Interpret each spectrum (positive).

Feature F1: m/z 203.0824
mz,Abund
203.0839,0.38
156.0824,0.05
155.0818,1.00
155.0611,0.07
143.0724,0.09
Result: Ion C8H15N2O2S+, likely [M+H]+ of C8H14N2O2S; structure open. This scan alone may not settle the call. Estimated probability 0.86. Observed at 85 s.
Fragment ions: 155.0818 = C7H11N2O2+ loss of CH4S; 203.0839 = precursor

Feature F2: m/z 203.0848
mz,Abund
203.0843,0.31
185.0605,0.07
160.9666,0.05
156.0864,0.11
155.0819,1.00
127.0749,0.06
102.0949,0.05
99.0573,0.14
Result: Ion C8H15N2O2S+, likely [M+H]+ of C8H14N2O2S; structure open. This scan alone may not settle the call. Estimated probability 0.89. Observed at 86 s.
Fragment ions: 127.0749 = C7H11O2+ loss of CH4N2S; 155.0819 = C7H11N2O2+ loss of CH4S; 203.0843 = precursor

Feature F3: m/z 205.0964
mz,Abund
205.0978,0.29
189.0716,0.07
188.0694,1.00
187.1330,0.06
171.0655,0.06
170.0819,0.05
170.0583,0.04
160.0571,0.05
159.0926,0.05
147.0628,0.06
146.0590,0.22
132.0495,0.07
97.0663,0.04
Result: [M+H]+ of C11H12N2O2, probably Tryptophan, NC(Cc1c[nH]c2ccccc12)C(=O)O. This scan alone may not settle the call. Estimated probability 0.72. Observed at 91 s.
Ranked candidates for C11H12N2O2 [M+H]+: Tryptophan, NC(Cc1c[nH]c2ccccc12)C(=O)O: 0.72; something else: 0.28
Fragment ions: 97.0663 = C6H9O+; 146.0590 = C9H8NO+ loss of C2H5NO; 159.0926 = C10H11N2+ tryptophan immonium; 188.0694 = C11H10NO2+ loss of NH3; 205.0978 = precursor

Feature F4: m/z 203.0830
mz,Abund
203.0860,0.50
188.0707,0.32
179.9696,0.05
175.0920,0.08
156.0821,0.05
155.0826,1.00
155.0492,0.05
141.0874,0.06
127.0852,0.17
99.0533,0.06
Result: Ion C8H15N2O2S+, likely [M+H]+ of C8H14N2O2S; structure open. This scan alone may not settle the call. Estimated probability 0.89. Observed at 99 s.
Fragment ions: 155.0826 = C7H11N2O2+ loss of CH4S; 175.0920 = C7H15N2OS+ loss of CO; 203.0860 = precursor

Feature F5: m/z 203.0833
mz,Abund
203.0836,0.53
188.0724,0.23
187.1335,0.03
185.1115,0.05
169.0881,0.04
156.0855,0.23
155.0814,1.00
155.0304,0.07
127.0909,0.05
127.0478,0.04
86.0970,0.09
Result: Ion C8H15N2O2S+, likely [M+H]+ of C8H14N2O2S; structure open. This scan alone may not settle the call. Estimated probability 0.87. Observed at 100 s.
Fragment ions: 86.0970 = C5H12N+; 155.0814 = C7H11N2O2+ loss of CH4S; 203.0836 = precursor

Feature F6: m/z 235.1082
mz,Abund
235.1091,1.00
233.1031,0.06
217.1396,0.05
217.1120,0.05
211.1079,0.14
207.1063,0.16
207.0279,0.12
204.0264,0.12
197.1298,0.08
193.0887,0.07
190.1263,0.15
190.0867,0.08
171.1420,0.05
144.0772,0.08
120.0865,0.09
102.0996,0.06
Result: Best ion formula, uncertain: C12H15N2O3+. This scan alone may not settle the call. Observed at 101 s.

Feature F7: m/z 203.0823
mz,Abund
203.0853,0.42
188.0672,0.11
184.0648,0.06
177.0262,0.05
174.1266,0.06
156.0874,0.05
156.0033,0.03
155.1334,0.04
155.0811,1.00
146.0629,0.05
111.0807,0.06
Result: Ion C8H15N2O2S+, likely [M+H]+ of C8H14N2O2S; structure open. This scan alone may not settle the call. Estimated probability 0.73. Observed at 101 s.
Fragment ions: 111.0807 = C7H11O+ loss of CH4N2OS; 146.0629 = C6H12NOS+ loss of C2H3NO; 155.0811 = C7H11N2O2+ loss of CH4S; 203.0853 = precursor

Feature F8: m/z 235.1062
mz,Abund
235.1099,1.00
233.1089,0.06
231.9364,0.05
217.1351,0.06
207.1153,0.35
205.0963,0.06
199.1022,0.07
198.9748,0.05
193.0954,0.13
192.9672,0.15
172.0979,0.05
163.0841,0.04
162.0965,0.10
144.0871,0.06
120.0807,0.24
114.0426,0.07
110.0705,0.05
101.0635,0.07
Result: Best ion formula, uncertain: C12H15N2O3+. Observed at 103 s.

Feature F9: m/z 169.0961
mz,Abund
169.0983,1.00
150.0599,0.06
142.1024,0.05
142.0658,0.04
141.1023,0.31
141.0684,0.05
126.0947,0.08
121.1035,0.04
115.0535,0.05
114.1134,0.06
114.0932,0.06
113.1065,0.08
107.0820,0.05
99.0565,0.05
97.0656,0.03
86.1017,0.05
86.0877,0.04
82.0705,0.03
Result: Best ion formula, uncertain: C8H13N2O2+. Observed at 109 s.

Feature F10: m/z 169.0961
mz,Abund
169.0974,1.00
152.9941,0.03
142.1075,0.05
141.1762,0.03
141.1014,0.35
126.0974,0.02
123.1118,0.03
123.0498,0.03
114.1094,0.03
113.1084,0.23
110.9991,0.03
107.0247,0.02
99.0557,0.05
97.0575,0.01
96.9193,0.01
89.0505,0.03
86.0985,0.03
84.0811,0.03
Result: Ion C8H13N2O2+, likely [M+H]+ of C8H12N2O2; structure open. This scan alone may not settle the call. Estimated probability 0.81. Observed at 109 s.
Fragment ions: 84.0811 = C5H10N+ loss of C3H3NO2; 99.0557 = C4H7N2O+ loss of C4H6O; 107.0247 = C5H3N2O+ loss of C3H10O; 113.1084 = C6H13N2+ loss of C2O2; 141.1014 = C7H13N2O+ loss of CO; 169.0974 = precursor

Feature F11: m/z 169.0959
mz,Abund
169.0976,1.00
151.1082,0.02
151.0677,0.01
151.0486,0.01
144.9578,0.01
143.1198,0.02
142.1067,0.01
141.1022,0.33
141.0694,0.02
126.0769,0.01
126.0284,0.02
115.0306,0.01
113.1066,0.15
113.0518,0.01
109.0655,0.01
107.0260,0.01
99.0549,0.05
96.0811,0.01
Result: Ion C8H13N2O2+, likely [M+H]+ of C8H12N2O2; structure open. This scan alone may not settle the call. Estimated probability 0.81. Observed at 111 s.
Fragment ions: 99.0549 = C4H7N2O+ loss of C4H6O; 109.0655 = C7H9O+ loss of CH4N2O; 113.1066 = C6H13N2+ loss of C2O2; 141.1022 = C7H13N2O+ loss of CO; 169.0976 = precursor

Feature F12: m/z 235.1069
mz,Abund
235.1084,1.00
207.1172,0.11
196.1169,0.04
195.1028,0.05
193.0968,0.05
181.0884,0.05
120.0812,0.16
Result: Best ion formula, uncertain: C12H15N2O3+. This scan alone may not settle the call. Estimated probability 0.80. Observed at 112 s.
Ranked candidates for C12H14N2O3 [M+H]+: CYCLO(-PHE-SER), O=C1NC(Cc2ccccc2)C(=O)NC1CO: 0.11; something else: 0.89
Fragment ions: 120.0812 = C8H10N+; 193.0968 = C10H13N2O2+ loss of C2H2O; 195.1028 = C11H15O3+ loss of CN2; 235.1084 = precursor

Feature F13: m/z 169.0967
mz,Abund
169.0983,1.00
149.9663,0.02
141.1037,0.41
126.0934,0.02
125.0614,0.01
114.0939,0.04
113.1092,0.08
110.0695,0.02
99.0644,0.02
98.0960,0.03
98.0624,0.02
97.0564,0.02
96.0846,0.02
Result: Ion C8H13N2O2+, likely [M+H]+ of C8H12N2O2; structure open. This scan alone may not settle the call. Estimated probability 0.81. Observed at 112 s.
Fragment ions: 98.0960 = C6H12N+ loss of C2HNO2; 113.1092 = C6H13N2+ loss of C2O2; 141.1037 = C7H13N2O+ loss of CO; 169.0983 = precursor

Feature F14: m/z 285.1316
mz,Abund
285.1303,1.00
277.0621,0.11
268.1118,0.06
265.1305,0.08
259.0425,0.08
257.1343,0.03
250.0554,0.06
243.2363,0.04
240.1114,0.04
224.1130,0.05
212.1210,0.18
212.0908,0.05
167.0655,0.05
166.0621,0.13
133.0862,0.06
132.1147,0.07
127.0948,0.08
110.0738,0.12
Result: Losses from the precursor: CH3NO to 240.1114. Small ions: 132.1147 C5H14N3O+. Formula: undetermined. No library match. Observed at 114 s.

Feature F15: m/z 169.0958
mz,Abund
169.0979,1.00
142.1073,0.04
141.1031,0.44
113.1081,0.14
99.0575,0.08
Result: Ion C8H13N2O2+, likely [M+H]+ of C8H12N2O2; structure open. This scan alone may not settle the call. Estimated probability 0.81. Observed at 117 s.
Fragment ions: 113.1081 = C6H13N2+ loss of C2O2; 141.1031 = C7H13N2O+ loss of CO; 169.0979 = precursor

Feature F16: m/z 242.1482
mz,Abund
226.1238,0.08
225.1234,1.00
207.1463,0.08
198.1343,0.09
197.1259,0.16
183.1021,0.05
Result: Losses from the precursor: NH3 to 225.1234. Ranked ion formulas (unconfirmed): C11H20N3O3+ (49% of fragment height). If right, neutral C11H19N3O3, [M+H]+. Under C11H20N3O3+: assigned ions: 225.1234 C11H17N2O3+, 183.1021 C10H15O3+. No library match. Observed at 119 s.

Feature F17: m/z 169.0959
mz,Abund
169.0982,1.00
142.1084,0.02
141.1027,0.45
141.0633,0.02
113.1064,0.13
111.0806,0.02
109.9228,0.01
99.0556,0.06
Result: Ion C8H13N2O2+, likely [M+H]+ of C8H12N2O2; structure open. Estimated probability 0.87. Observed at 119 s.
Fragment ions: 99.0556 = C4H7N2O+ loss of C4H6O; 111.0806 = C7H11O+ loss of CH2N2O; 113.1064 = C6H13N2+ loss of C2O2; 141.1027 = C7H13N2O+ loss of CO; 169.0982 = precursor

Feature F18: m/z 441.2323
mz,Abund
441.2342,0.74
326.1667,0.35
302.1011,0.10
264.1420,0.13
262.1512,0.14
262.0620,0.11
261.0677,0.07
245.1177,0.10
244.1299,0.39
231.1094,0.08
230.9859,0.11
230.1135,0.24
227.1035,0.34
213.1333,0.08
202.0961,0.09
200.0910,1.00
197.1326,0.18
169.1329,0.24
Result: Ion C20H33N4O7+, likely [M+H]+ of C20H32N4O7; structure open. This scan alone may not settle the call. Estimated probability 0.93. Observed at 123 s.
Ranked candidates for C20H32N4O7 [M+H]+: CC(C)C(NC(=O)C1CCCN1)C(=O)NC(CCC(=O)O)C(=O)N1CCCC1C(=O)O (in silico): 0.14; something else: 0.86
Fragment ions: 169.1329 = C9H17N2O+; 197.1326 = C15H17+; 213.1333 = C9H17N4O2+; 227.1035 = C10H15N2O4+; 230.1135 = C9H16N3O4+; 231.1094 = C8H15N4O4+; 244.1299 = C10H18N3O4+; 245.1177 = C15H17O3+; 264.1420 = C11H22NO6+; 302.1011 = C11H16N3O7+; 441.2342 = precursor

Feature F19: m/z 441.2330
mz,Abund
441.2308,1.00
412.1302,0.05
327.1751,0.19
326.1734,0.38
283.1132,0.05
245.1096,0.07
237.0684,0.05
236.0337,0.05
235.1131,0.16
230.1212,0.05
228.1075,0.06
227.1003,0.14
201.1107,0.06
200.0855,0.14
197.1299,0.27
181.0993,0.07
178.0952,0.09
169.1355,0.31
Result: Ion C20H33N4O7+, likely [M+H]+ of C20H32N4O7; structure open. This scan alone may not settle the call. Estimated probability 0.93. Observed at 127 s.
Ranked candidates for C20H32N4O7 [M+H]+: CC(C)C(NC(=O)C1CCCN1)C(=O)NC(CCC(=O)O)C(=O)N1CCCC1C(=O)O (in silico): 0.14; something else: 0.86
Fragment ions: 169.1355 = C9H17N2O+; 181.0993 = C9H13N2O2+; 197.1299 = C10H17N2O2+; 227.1003 = C5H15N4O6+; 228.1075 = C7H18NO7+; 235.1131 = C17H15O+; 245.1096 = C5H17N4O7+; 326.1734 = C15H24N3O5+; 441.2308 = precursor

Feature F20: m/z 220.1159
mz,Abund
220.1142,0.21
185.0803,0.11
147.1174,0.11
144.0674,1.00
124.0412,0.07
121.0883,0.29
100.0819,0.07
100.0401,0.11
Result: Ion C9H18NO5+, likely [M+H]+ of C9H17NO5; structure open. Class: Carboxylic acids and derivatives. This scan alone may not settle the call. Estimated probability 0.82. Observed at 128 s.
Fragment ions: 100.0401 = C4H6NO2+; 124.0412 = C6H6NO2+ loss of C3H12O3; 144.0674 = C6H10NO3+ loss of C3H8O2; 185.0803 = C9H13O4+ loss of H2O + NH3

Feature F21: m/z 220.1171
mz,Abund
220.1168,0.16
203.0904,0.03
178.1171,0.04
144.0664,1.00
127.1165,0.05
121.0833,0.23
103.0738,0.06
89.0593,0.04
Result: Ranked ion formulas (unconfirmed): C9H18NO5+ (42% of fragment height). Under C9H18NO5+: fragment formulas: 144.0664 C6H10NO3+, 89.0593 C4H9O2+. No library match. Observed at 128 s.

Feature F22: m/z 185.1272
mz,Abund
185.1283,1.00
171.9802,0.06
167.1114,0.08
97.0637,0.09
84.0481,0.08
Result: Ion C9H17N2O2+, likely [M+H]+ of C9H16N2O2; structure open. Observed at 129 s.

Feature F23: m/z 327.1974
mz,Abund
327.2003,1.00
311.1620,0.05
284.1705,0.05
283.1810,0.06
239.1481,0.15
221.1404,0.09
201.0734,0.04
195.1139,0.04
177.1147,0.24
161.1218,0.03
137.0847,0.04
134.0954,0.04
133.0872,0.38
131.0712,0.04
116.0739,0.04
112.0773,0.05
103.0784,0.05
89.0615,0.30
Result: Small ions: 112.0773 C6H10NO+, 89.0615 C4H9O2+. Formula: undetermined. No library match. Observed at 150 s.

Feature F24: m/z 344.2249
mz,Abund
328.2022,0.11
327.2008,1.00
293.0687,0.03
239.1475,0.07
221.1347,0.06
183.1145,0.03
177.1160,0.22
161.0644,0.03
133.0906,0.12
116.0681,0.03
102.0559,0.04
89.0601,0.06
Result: The ion is C14H34NO8+. This scan alone may not settle the call. Estimated probability 0.96. Observed at 150 s.
Fragment ions: 89.0601 = C4H9O2+; 239.1475 = C10H23O6+; 327.2008 = C14H31O8+ loss of NH3

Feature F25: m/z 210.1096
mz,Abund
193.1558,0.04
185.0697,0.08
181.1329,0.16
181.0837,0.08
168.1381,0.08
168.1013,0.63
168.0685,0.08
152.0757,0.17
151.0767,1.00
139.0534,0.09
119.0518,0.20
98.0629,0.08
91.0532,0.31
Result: Losses from the precursor: C2H2O to 168.1013. Ranked ion formulas (unconfirmed): C11H16NO3+ (47% of fragment height). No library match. Observed at 151 s.

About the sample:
Organism: Staphylococcus aureus
Mass spectrometer: maXis
Preparation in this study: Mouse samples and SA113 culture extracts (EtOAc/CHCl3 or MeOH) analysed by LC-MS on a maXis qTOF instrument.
Sample: extract: ethyl acetate/chloroform; strain: SA113
Study: Staphylococcus aureus SA113 - Mice atopic dermatitis experiments
MassIVE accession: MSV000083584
